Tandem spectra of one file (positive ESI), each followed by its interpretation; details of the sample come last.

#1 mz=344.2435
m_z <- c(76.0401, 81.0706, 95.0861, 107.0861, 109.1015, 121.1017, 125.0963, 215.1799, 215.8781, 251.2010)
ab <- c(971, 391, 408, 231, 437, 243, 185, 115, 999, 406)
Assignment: C18H34NO5+; most likely C18H33NO5 as [M+H]+. No structure assigned. Likely class: Carboxylic acids and derivatives. Estimated probability 0.99.
Ranked candidates for C18H33NO5 [M+H]+: 0.13 O=C(O)CNC(=O)CCCCCCCCC(=O)CCCCCCO (in silico); 0.06 16-(carboxymethylamino)-16-oxohexadecanoic acid, O=C(O)CCCCCCCCCCCCCCC(=O)NCC(=O)O (in silico); 0.81 not listed
Peaks: 76.0401 C2H6NO2+; 81.0706 C6H9+; 95.0861 C7H11+; 107.0861 C8H11+; 109.1015 C8H13+; 121.1017 C9H13+; 125.0963 C8H13O+; 215.1799 C16H23+; 251.2010 C16H27O2+ (loss of C2H7NO3)

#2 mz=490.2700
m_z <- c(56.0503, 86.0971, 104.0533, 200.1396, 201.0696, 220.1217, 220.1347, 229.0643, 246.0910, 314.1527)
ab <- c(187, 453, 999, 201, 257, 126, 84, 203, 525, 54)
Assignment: Best ion formula, uncertain: C21H40N5O6S+. Estimated probability 0.59.
Peaks: 56.0503 C3H6N+; 86.0971 C5H12N+; 104.0533 C4H10NS+; 200.1396 C9H18N3O2+; 220.1217 C12H16N2O2+•; 220.1347 C13H18NO2+; 246.0910 C9H16N3O3S+

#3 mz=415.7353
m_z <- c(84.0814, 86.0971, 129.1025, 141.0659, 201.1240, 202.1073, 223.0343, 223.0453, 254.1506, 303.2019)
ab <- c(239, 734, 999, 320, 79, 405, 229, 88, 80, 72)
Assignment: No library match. No formula scored well. Small ions: 141.0659 C6H9N2O2+, 129.1025 C6H13N2O+, 86.0971 C5H12N+, 84.0814 C5H10N+.

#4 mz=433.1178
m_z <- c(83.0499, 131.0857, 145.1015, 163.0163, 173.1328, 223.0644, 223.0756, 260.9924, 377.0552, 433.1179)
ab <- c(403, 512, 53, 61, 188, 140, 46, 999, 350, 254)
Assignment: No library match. Candidate ion formulas, none certain: C19H21N4O6S+, score 0.67. The first would be C19H20N4O6S as [M+H]+. Under C19H21N4O6S+: main product ions: 377.0552 C15H13N4O6S+, 260.9924 C6H5N4O6S+, 223.0644 C8H15O5S+, 173.1328 C13H17+, 145.1015 C11H13+, 131.0857 C10H11+, 83.0499 C5H7O+.

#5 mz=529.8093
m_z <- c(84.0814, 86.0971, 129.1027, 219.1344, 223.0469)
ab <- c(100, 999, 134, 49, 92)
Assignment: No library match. No formula scored well. Small ions: 129.1027 C6H13N2O+, 86.0971 C5H12N+, 84.0814 C5H10N+.

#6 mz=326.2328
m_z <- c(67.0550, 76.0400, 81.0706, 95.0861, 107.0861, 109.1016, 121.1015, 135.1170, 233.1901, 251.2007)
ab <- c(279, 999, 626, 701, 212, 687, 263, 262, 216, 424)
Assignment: Tentatively the lipid FA 16:2;O amide of glycine (C18H31NO4, [M+H]+). Estimated probability 0.70.
Peaks: 67.0550 C5H7+; 76.0400 C2H6NO2+; 81.0706 C6H9+; 95.0861 C7H11+; 107.0861 C8H11+; 109.1016 C8H13+; 121.1015 C9H13+; 135.1170 C10H15+; 233.1901 C16H25O+ (loss of C2H7NO3); 251.2007 C16H27O2+ (loss of C2H5NO2)

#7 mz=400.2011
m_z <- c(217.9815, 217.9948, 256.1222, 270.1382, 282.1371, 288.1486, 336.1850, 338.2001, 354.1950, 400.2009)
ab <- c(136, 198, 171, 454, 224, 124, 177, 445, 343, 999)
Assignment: Likely metal adduct ion. Estimated probability 0.61.

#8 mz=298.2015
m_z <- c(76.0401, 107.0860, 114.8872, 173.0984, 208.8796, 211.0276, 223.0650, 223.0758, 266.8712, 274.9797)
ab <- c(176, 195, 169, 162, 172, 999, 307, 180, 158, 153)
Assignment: Ion formula C16H28NO4+; adduct and structure open. Much of the strong signal is not assigned to this ion.

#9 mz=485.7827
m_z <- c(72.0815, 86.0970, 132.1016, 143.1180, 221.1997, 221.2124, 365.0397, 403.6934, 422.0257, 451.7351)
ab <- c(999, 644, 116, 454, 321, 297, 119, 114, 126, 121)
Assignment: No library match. No formula scored well. Small ions: 143.1180 C7H15N2O+, 86.0970 C5H12N+, 72.0815 C4H10N+.

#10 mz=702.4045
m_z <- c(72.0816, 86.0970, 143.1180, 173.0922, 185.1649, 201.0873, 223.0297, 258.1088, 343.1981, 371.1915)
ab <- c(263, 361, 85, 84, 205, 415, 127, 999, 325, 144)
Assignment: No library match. No formula scored well. Small ions: 173.0922 C7H13N2O3+, 143.1180 C7H15N2O+, 86.0970 C5H12N+, 72.0816 C4H10N+.

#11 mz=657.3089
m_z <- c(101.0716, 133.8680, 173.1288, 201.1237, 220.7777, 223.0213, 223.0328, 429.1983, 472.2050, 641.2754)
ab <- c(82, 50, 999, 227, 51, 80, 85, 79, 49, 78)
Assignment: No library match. No formula scored well. Small ions: 173.1288 C8H17N2O2+, 101.0716 C4H9N2O+.

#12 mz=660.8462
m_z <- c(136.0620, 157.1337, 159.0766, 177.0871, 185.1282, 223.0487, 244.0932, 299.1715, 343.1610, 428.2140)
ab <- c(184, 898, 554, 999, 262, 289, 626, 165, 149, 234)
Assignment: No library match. No formula scored well. Small ions: 159.0766 C6H11N2O3+, 157.1337 C8H17N2O+, 136.0620 C5H6N5+.

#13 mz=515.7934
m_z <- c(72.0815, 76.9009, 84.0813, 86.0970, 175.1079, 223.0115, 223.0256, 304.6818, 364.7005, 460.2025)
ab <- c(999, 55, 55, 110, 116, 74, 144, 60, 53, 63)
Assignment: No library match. No formula scored well. Small ions: 86.0970 C5H12N+, 84.0813 C5H10N+, 72.0815 C4H10N+.

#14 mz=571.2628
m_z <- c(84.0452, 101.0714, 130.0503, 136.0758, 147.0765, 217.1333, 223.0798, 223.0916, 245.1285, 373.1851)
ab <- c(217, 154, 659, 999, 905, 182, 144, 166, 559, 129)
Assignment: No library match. No formula scored well. Small ions: 147.0765 C5H11N2O3+, 136.0758 C8H10NO+, 130.0503 C5H8NO3+, 101.0714 C4H9N2O+, 84.0452 C4H6NO+.

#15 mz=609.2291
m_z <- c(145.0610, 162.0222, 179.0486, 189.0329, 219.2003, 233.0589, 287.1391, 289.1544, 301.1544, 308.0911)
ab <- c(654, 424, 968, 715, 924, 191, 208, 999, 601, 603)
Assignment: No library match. No formula scored well. Small ions: 145.0610 C5H9N2O3+.

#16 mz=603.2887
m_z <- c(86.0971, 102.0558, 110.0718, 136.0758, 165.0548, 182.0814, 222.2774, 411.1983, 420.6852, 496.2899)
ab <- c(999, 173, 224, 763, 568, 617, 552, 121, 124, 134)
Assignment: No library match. No formula scored well. Small ions: 136.0758 C8H10NO+, 110.0718 C5H8N3+, 102.0558 C4H8NO2+, 86.0971 C5H12N+.

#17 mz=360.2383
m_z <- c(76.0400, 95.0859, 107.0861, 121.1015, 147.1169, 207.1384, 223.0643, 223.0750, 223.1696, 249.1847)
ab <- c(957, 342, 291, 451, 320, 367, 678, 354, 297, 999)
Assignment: Best ion formula, uncertain: C18H34NO6+. Estimated probability 0.60.
Peaks: 76.0400 C2H6NO2+; 95.0859 C7H11+; 107.0861 C8H11+; 121.1015 C9H13+; 147.1169 C11H15+; 223.1696 C14H23O2+

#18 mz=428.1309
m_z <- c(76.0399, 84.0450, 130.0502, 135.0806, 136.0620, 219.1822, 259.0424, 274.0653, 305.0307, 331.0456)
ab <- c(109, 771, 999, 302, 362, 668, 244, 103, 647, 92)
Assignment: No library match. No formula scored well. Small ions: 136.0620 C5H6N5+, 135.0806 C9H11O+, 130.0502 C5H8NO3+, 84.0450 C4H6NO+, 76.0399 C2H6NO2+.

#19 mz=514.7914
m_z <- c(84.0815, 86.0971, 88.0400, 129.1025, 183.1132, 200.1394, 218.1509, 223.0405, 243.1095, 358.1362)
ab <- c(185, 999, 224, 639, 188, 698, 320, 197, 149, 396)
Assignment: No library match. No formula scored well. Small ions: 129.1025 C6H13N2O+, 88.0400 C3H6NO2+, 86.0971 C5H12N+, 84.0815 C5H10N+.

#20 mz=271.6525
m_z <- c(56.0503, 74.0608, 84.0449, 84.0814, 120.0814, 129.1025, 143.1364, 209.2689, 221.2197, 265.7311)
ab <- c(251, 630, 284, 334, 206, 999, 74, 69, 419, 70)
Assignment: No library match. No formula scored well.

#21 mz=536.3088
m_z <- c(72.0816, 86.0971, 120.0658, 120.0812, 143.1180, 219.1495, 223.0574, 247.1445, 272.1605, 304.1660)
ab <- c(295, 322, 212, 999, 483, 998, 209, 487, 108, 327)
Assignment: Best ion formula, uncertain: C26H42N5O7+. Estimated probability 0.70.
Peaks: 72.0816 C4H10N+; 86.0971 C5H12N+; 120.0658 C4H10NO3+; 120.0812 C8H10N+; 143.1180 C7H15N2O+; 219.1495 C13H19N2O+; 223.0574 C6H11N2O7+; 247.1445 C14H19N2O2+; 272.1605 C12H22N3O4+; 304.1660 C16H22N3O3+

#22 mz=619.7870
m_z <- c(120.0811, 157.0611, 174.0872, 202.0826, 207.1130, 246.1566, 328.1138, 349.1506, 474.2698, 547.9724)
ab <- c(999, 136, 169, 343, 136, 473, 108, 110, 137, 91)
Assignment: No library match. No formula scored well. Small ions: 157.0611 C6H9N2O3+, 120.0811 C8H10N+.

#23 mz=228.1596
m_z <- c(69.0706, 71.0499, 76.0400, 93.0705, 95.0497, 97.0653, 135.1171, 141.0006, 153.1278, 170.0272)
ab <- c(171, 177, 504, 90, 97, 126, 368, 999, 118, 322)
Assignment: C12H22NO3+; most likely C12H21NO3 as [M+H]+. No structure assigned. Likely class: Carboxylic acids and derivatives. Estimated probability 0.85.
Peaks: 69.0706 C5H9+; 71.0499 C4H7O+; 76.0400 C2H6NO2+; 93.0705 C7H9+; 95.0497 C6H7O+; 97.0653 C6H9O+; 135.1171 C10H15+ (loss of C2H7NO3); 153.1278 C10H17O+ (loss of C2H5NO2)

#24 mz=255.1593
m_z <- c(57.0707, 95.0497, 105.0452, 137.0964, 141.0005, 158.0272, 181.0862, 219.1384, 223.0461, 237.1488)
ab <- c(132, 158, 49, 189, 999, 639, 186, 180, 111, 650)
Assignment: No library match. No formula scored well. Neutral losses: H2O to 237.1488, 2 H2O to 219.1384. Small ions: 137.0964 C9H13O+, 95.0497 C6H7O+, 57.0707 C4H9+.

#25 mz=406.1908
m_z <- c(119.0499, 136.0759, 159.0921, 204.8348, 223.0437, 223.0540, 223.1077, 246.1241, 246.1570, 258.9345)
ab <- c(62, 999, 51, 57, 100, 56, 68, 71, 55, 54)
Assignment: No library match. Candidate ion formulas, none certain: C19H28N5O3S+, score 0.24. Small ions: 159.0921 C10H11N2+, 136.0759 C8H10NO+.

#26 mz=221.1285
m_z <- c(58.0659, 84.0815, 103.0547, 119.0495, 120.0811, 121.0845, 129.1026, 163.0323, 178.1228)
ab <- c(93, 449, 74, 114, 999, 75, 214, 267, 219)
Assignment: C12H17N2O2+; most likely C12H16N2O2 as [M+H]+. No structure assigned. Estimated probability 0.79.
Peaks: 58.0659 C3H8N+; 84.0815 C5H10N+; 103.0547 C8H7+; 119.0495 C8H7O+; 120.0811 C8H10N+; 129.1026 C6H13N2O+ (loss of C6H4O); 178.1228 C11H16NO+ (loss of HNCO)

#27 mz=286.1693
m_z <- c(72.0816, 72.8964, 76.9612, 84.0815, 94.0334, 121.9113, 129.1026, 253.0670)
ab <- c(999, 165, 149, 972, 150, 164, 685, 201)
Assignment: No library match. No formula scored well. Small ions: 129.1026 C6H13N2O+, 84.0815 C5H10N+, 72.0816 C4H10N+.

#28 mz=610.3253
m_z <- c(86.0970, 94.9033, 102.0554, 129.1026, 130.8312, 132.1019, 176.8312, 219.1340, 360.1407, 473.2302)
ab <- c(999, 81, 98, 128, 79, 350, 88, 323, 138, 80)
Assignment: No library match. No formula scored well. Small ions: 129.1026 C6H13N2O+, 102.0554 C4H8NO2+, 86.0970 C5H12N+.

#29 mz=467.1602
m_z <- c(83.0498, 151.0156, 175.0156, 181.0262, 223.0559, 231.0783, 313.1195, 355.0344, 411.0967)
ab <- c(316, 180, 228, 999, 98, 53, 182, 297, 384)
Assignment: Best ion formula, uncertain: C19H33O9P2+. Estimated probability 0.51.
Peaks: 83.0498 C5H7O+; 151.0156 C4H8O4P+; 175.0156 C6H8O4P+; 181.0262 C5H10O5P+; 231.0783 C10H16O4P+; 355.0344 C11H17O9P2+

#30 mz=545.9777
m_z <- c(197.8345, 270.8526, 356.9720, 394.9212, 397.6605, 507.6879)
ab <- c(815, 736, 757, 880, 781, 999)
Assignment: Likely inorganic or metal-containing ion. Estimated probability 0.65.
